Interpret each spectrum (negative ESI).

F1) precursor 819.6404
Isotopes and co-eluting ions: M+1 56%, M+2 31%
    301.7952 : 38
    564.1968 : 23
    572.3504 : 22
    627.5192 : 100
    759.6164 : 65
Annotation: Ion formula probably C48H88N2O6P-. Elutes at 11.3 min. CE 40.

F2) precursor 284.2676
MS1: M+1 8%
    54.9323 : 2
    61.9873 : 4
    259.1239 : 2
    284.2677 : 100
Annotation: Ion formula probably C18H35O2-. What was isolated is the M+1 isotope of that ion. Elutes at 11.3 min. CE 40.

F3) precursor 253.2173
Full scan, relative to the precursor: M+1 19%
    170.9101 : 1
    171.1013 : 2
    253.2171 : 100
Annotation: Ion formula probably C16H29O2-. A better scan would help confirm this. Elutes at 11.3 min. CE 40.

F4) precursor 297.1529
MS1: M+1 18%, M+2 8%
    73.0303 : 2 <C3H5O2->
    90.9650 : 2
    140.1034 : 3
    183.0112 : 50 <C8H7O3S->
    184.0178 : 5
    197.0282 : 3 <C9H9O3S->
    212.0926 : 4
    279.2330 : 4
    297.1529 : 100 <C16H25O3S- (precursor)>
Annotation: Ion formula probably C16H25O3S-. A better scan would help confirm this. Elutes at 11.3 min. CE 40.
Structure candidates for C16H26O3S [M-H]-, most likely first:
  4-decan-3-ylbenzenesulfonic acid, CCCCCCCC(CC)c1ccc(S(=O)(=O)O)cc1 (17%)
  4-decylbenzenesulfonic acid, CCCCCCCCCCc1ccc(S(=O)(=O)O)cc1 (3%)
  4-(7-methylnonan-3-yl)benzenesulfonic acid, CCC(C)CCCC(CC)c1ccc(S(=O)(=O)O)cc1 (3%)
  other (77%)

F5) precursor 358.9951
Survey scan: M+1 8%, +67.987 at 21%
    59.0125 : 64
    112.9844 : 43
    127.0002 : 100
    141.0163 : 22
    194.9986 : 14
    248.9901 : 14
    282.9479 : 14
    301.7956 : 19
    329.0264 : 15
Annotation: Probably not a sample metabolite as such: salt cluster ion, C8H9O8F3Na3-. Elutes at 11.3 min. CE 40.

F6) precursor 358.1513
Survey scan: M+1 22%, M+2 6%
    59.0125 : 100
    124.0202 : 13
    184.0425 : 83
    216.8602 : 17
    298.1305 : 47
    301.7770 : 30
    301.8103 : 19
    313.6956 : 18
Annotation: Ion formula probably C16H24NO8-. Some main peaks are unassigned, so the spectrum may be mixed. Elutes at 11.3 min. CE 40.

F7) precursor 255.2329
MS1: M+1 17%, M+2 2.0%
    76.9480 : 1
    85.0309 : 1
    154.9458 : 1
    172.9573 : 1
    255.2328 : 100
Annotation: Ion formula probably C16H31O2-. A better scan would help confirm this. Elutes at 11.3 min. CE 40.

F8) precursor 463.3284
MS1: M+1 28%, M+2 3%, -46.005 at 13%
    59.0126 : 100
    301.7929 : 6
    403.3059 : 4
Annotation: Ion formula probably C24H47O8-. A better scan would help confirm this. Elutes at 11.3 min. CE 40.

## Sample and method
Sample origin: Homo sapiens
Instrument: Thermo Q Exactive HF hybrid Orbitrap
This injection: treatment: mock infection (DMEM only); time: 4 days; strain: A549; material: A549 cells
Data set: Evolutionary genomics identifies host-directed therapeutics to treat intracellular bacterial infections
